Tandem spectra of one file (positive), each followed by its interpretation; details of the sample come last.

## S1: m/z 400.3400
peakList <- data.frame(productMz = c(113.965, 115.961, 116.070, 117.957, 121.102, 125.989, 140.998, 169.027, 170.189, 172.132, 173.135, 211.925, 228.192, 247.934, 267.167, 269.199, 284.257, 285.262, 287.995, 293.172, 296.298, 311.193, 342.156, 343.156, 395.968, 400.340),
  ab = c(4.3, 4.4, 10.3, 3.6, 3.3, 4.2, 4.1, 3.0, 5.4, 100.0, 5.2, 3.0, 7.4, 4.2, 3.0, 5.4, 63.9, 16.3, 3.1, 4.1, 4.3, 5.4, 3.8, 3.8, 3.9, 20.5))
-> Candidate ion formulas, none certain: C23H46NO4+ (score 0.62, explains 44%). If C23H46NO4+: fragment formulas: 284.257 C17H34NO2+, 172.132 C9H18NO2+, 170.189 C11H24N+, 116.070 C5H10NO2+. RT = 531 s

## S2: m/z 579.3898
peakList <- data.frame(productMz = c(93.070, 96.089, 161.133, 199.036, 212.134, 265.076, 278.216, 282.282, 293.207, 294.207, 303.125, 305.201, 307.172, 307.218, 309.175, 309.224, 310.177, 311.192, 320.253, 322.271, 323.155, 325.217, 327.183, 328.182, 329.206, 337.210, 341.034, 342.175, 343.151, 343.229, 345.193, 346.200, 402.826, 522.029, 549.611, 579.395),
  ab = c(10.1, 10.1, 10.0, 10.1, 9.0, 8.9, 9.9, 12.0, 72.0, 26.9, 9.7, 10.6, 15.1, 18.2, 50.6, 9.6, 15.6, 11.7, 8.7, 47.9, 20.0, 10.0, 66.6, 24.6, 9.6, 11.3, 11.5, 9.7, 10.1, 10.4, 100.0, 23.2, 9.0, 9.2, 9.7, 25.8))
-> By mass alone: 161.133 C12H17+, 93.070 C7H9+. RT = 536 s

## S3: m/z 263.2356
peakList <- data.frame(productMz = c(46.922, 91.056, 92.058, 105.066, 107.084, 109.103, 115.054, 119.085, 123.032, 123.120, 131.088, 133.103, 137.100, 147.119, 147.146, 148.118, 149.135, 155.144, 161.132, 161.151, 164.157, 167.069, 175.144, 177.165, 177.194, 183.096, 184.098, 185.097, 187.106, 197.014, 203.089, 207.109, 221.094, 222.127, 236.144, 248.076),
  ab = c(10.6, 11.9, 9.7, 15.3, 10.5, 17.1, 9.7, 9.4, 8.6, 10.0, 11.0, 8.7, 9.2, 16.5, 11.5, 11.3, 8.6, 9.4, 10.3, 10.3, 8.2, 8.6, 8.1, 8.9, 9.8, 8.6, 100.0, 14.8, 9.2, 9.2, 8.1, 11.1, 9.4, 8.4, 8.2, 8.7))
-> By mass alone: 161.132 C12H17+. RT = 549 s

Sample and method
Acquired on: maXis
Sample: run type: blank; method: aqueous extract, maXis
Dataset: Human dataset
